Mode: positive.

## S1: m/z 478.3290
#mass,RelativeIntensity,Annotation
184.074,1000,
104.108,863,C5H14NO+
124.999,312,C2H6O4P+
343.138,144,
324.319,128,
182.989,121,
476.328,118,
107.967,116,
384.865,116,
195.938,109,
Identity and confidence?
Ion formula probably C24H49NO6P+. Class: Glycerophospholipids. RT 5.9 min.

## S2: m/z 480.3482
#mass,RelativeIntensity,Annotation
104.107,1000,C5H14NO+
184.073,782,C5H15NO4P+
480.344,283,C24H51NO6P+ (precursor)
124.996,172,
274.926,120,
473.002,113,
106.110,111,
371.183,111,
461.187,107,
423.319,105,C22H48O5P+ (C2H3NO lost)
Identity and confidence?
C24H51NO6P+; most likely C24H50NO6P as [M+H]+. No structure assigned. Class: Glycerophospholipids. RT 6.0 min.

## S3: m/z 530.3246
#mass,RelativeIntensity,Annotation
168.079,1000,
146.983,341,
325.269,306,C18H38NaO3+
169.080,222,
139.117,216,
326.285,201,C23H36N+
528.345,192,
104.106,187,C5H14NO+
471.239,187,
473.266,184,C22H43NaO7P+ (C3H7N lost)
What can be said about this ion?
Probably LPC 17:1, C25H50NO7P, as [M+Na]+. A better scan would help confirm this. RT 6.1 min.

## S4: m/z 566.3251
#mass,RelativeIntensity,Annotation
507.247,1000,C25H41NaO7P+ (C3H9N lost)
104.106,551,C5H14NO+
508.250,420,
146.981,206,C2H5NaO4P+
509.253,178,
383.263,168,
464.222,127,
65.018,124,
105.112,105,
351.688,100,
Annotation?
Ion formula probably C28H50NNaO7P+. A better scan would help confirm this. RT 6.1 min.

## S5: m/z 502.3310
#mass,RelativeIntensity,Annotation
443.253,1000,C21H41NaO6P+ (C3H9N lost)
104.106,369,C5H14NO+
444.255,220,
146.980,174,C2H5NaO4P+
445.261,86,
254.121,70,
105.106,67,
441.231,66,
300.953,65,
436.091,60,
Annotation?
Tentatively the lipid LPC O-16:1 (C24H50NO6P, [M+Na]+). RT 6.1 min.

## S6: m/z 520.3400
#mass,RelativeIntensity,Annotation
184.074,1000,
104.108,334,C5H14NO+
196.073,240,
334.657,119,
502.330,116,C26H49NO6P+ (H2O lost)
111.053,108,
460.251,104,
116.114,103,
145.047,101,C6H9O4+
171.116,101,C13H15+
What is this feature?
Probably LPC 18:2, C26H50NO7P, as [M+H]+. RT 6.2 min.

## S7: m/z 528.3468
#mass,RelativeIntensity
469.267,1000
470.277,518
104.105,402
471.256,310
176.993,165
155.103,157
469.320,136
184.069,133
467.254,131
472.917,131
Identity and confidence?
Ion formula C26H52NNaO6P+; adduct and structure open. A better scan would help confirm this. RT 6.3 min.

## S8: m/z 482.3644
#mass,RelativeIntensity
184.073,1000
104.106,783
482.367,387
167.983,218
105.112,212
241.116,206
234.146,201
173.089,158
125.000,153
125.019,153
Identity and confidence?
Ion formula probably C24H53NO6P+. A better scan would help confirm this. RT 6.3 min.

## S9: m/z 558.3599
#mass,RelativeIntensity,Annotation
184.073,1000,
104.108,378,C5H14NO+
540.349,138,C29H51NO6P+ (H2O lost)
124.999,134,C2H6O4P+
185.075,114,
199.034,101,C5H12O6P+
258.113,87,C15H16NO3+
481.283,75,
289.161,74,
186.076,71,
Best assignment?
Probably LPC 21:4, C29H52NO7P, as [M+H]+. RT 6.3 min.

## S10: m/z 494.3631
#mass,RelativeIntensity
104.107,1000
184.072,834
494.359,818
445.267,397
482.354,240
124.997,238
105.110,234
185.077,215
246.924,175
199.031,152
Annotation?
Probably LPC O-17:1, C25H52NO6P, as [M+H]+. RT 6.3 min.

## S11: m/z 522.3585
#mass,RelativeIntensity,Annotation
184.074,1000,
104.108,755,C5H14NO+
522.366,350,
504.356,147,
185.075,136,
339.290,127,C21H39O3+
236.148,123,
237.154,104,
459.291,101,
105.112,99,
Annotation?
Ion formula probably C26H53NO7P+. Class: Glycerophospholipids. RT 6.4 min.

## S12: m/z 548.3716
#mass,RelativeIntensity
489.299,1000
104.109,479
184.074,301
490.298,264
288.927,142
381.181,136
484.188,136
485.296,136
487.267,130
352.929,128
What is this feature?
Tentatively the lipid LPC 20:2 (C28H54NO7P, [M+H]+). RT 6.4 min.

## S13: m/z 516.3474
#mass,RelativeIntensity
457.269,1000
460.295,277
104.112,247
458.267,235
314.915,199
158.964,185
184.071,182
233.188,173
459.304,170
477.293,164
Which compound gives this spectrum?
Ion formula probably C25H52NNaO6P+. A better scan would help confirm this. RT 6.4 min.

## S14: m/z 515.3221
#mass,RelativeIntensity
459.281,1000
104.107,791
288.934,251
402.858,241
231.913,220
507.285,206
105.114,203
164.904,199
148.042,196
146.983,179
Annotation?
Ion formula probably C25H48NaO9+. This ion alone may not settle the call. Much of the strong signal is not assigned to this ion. RT 6.5 min.

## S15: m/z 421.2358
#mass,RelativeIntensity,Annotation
321.145,1000,C12H27NaO6P+
146.982,863,C2H5NaO4P+
221.054,487,
421.230,358,C18H39NaO7P+ (precursor)
203.045,287,
141.089,159,
120.963,137,
149.025,110,
322.147,101,
197.101,91,
Identity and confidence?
Tentatively Tri(butoxyethyl)phosphate, CCCCOCCOP(=O)(OCCOCCCC)OCCOCCCC (C18H39O7P, [M+Na]+). Class: Organic phosphoric acids and derivatives. RT 6.6 min.
Possible structures for C18H39O7P [M+Na]+ (probability): Tri(butoxyethyl)phosphate, CCCCOCCOP(=O)(OCCOCCCC)OCCOCCCC 0.69; none of these 0.31

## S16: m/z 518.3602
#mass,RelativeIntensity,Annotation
459.286,1000,C22H45NaO6P+ (C3H9N lost)
104.107,417,C5H14NO+
518.362,365,C25H54NNaO6P+ (precursor)
460.288,266,
243.942,121,
234.125,111,
442.481,108,
176.986,105,
427.156,102,
365.217,91,
Annotation?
Ion formula probably C25H54NNaO6P+. Class: Glycerophospholipids. RT 6.6 min.

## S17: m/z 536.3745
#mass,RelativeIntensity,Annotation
184.074,1000,
104.107,388,C5H14NO+
105.113,121,
185.076,103,
194.936,74,
186.082,66,
258.119,62,
262.923,58,
519.381,54,
534.379,51,
Identity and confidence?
Probably LPC 19:1, C27H54NO7P, as [M+H]+. RT 6.7 min.

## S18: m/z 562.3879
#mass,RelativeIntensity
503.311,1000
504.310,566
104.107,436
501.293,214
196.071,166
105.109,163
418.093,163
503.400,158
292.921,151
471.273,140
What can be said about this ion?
Ion formula C27H58NNaO7P+; adduct and structure open. This ion alone may not settle the call. RT 6.7 min.

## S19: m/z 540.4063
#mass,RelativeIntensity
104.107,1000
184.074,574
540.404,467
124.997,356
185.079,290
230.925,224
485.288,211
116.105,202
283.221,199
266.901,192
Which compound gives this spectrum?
Ion formula C27H59NO7P+; adduct and structure open. A better scan would help confirm this. Much of the strong signal is not assigned to this ion. RT 6.7 min.

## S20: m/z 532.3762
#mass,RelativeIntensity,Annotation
473.301,1000,C23H47NaO6P+ (C3H9N lost)
104.106,406,C5H14NO+
474.306,295,
532.370,120,C26H56NNaO6P+ (precursor)
105.112,102,
146.985,99,C4H4O4P+
184.073,88,
475.305,79,
262.921,63,
373.237,58,
Best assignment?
Probably LPC O-18:0, C26H56NO6P, as [M+Na]+. RT 6.8 min.

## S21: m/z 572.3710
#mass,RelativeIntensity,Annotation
513.295,1000,C25H47NaO7P+ (C3H9N lost)
104.109,766,
514.294,591,C24H46NNaO7P+ (C4H10 lost)
515.296,252,
540.376,222,
105.116,197,
572.371,191,C28H56NNaO7P+ (precursor)
374.137,185,C14H26NNaO7P+
536.829,178,
300.936,169,
Which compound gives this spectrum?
Ion formula probably C28H56NNaO7P+. RT 6.9 min.

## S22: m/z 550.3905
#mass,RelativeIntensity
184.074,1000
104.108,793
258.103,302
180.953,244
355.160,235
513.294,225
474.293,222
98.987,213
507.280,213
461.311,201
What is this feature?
Ion formula C28H57NO7P+; adduct and structure open. A better scan would help confirm this. RT 6.9 min.

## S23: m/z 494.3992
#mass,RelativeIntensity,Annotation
168.079,1000,
494.394,479,C26H57NO5P+ (precursor)
150.066,355,
476.380,130,C26H55NO4P+ (H2O lost)
170.085,105,
169.082,98,
288.913,98,
194.950,96,
385.001,94,
183.045,85,
What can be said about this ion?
Ion formula probably C26H57NO5P+. A better scan would help confirm this. RT 7.0 min.

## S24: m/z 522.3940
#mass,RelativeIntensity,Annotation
104.107,1000,C5H14NO+
184.072,341,C5H15NO4P+
522.393,261,C27H57NO6P+ (precursor)
116.105,260,C6H14NO+
124.999,147,C2H6O4P+
473.305,126,
196.074,88,
519.377,76,
246.001,72,
516.383,72,
Which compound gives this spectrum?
Probably LPC O-19:1, C27H56NO6P, as [M+H]+. RT 7.0 min.

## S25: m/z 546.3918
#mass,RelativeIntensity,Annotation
487.314,1000,C24H49NaO6P+ (C3H9N lost)
104.107,935,C5H14NO+
488.323,591,
184.069,204,
486.310,193,
481.258,139,
168.078,132,
314.887,126,
444.301,126,
324.899,122,
Best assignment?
C27H58NNaO6P+; most likely C27H58NO6P as [M+Na]+. No structure assigned. Class: Glycerophospholipids. RT 7.1 min.
Possible structures for C27H58NO6P [M+Na]+ (probability): Edelfosine, CCCCCCCCCCCCCCCCCCOCC(COP(=O)([O-])OCC[N+](C)(C)C)OC 0.47; none of these 0.53

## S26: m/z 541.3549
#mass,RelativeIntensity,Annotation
369.337,1000,C23H45O3+
370.336,328,
200.952,249,
123.116,187,C9H15+
173.017,170,
98.983,157,H4O4P+
371.345,124,
480.490,114,
104.107,101,
185.073,97,
Annotation?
Tentatively the lipid LPG 20:0 (C26H53O9P, [M+H]+). A better scan would help confirm this. RT 7.4 min.

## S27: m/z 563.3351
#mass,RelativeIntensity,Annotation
195.003,1000,
369.335,734,C23H45O3+
370.339,184,
563.331,110,C26H53NaO9P+ (precursor)
176.995,91,
288.921,89,
184.073,76,
151.147,68,
372.345,65,
256.901,64,
What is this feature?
Ion formula probably C26H53NaO9P+. RT 7.4 min.

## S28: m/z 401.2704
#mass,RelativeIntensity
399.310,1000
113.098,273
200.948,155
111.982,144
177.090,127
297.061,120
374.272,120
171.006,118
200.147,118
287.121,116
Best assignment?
Ion formula probably C23H38NaO4+. This ion alone may not settle the call. Much of the strong signal is not assigned to this ion. RT 7.4 min.

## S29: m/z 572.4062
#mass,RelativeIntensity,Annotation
513.335,1000,C26H51NaO6P+ (C3H9N lost)
514.338,570,
572.405,207,C29H60NNaO6P+ (precursor)
104.103,195,
508.280,123,
515.331,111,
230.905,110,
389.360,108,
158.963,105,
240.098,102,
Best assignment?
Ion formula probably C29H60NNaO6P+. RT 7.4 min.
Possible structures for C29H60NO6P [M+Na]+ (probability): CCCCCCCCCCCCCCCCCCOCC1(COP(=O)([O-])OCC[N+](C)(C)C)CCCO1 0.38; 2-acetyloxydocosyl 2-(trimethylazaniumyl)ethyl phosphate, CCCCCCCCCCCCCCCCCCCCC(COP(=O)([O-])OCC[N+](C)(C)C)OC(C)=O 0.11; C=CCOCC(COP(=O)([O-])OCC[N+](C)(C)C)OCCCCCCCCCCCCCCCCCC 0.07; none of these 0.44

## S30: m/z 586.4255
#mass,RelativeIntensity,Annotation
527.343,1000,C27H53NaO6P+ (C3H9N lost)
104.106,685,C5H14NO+
528.351,492,
586.418,217,C30H62NNaO6P+ (precursor)
329.167,179,
144.140,166,
226.947,155,
321.239,155,
135.000,152,
145.102,150,C11H13+
Which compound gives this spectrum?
Tentatively the lipid LPC O-22:1 (C30H62NO6P, [M+Na]+). This ion alone may not settle the call. RT 7.7 min.

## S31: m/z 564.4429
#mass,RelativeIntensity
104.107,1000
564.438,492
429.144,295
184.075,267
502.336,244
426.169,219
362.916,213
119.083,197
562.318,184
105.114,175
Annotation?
Ion formula probably C30H63NO6P+. A better scan would help confirm this. Much of the strong signal is not assigned to this ion. RT 7.8 min.

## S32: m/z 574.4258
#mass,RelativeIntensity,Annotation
515.346,1000,C26H53NaO6P+ (C3H9N lost)
304.911,367,
516.357,345,
574.419,250,C29H62NNaO6P+ (precursor)
147.116,227,
412.275,220,
457.888,205,
220.935,201,
265.135,197,
309.128,197,
Which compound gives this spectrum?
Ion formula probably C29H62NNaO6P+. This ion alone may not settle the call. RT 8.0 min.

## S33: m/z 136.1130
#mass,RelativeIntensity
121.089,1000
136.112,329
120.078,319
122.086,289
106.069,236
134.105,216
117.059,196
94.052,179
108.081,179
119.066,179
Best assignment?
Ion formula C9H14N+; adduct and structure open. A better scan would help confirm this. Much of the strong signal is not assigned to this ion. RT 8.2 min.

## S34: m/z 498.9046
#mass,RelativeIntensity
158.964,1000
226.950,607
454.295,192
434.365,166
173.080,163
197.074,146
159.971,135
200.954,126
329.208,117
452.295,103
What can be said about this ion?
Likely inorganic or metal-containing ion. A better scan would help confirm this. RT 8.9 min.

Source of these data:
Species named by the depositors: Scleractinia
Mass spectrometer: maXis
Preparation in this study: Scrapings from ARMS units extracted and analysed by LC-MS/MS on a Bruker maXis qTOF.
Material: ARMS unit scrapings
Method: maXis qTOF LC-MS
Setting: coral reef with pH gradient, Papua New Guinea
Title: Papua New Guinea pH gradient ARMS
Tags: marine, coral, ARMS
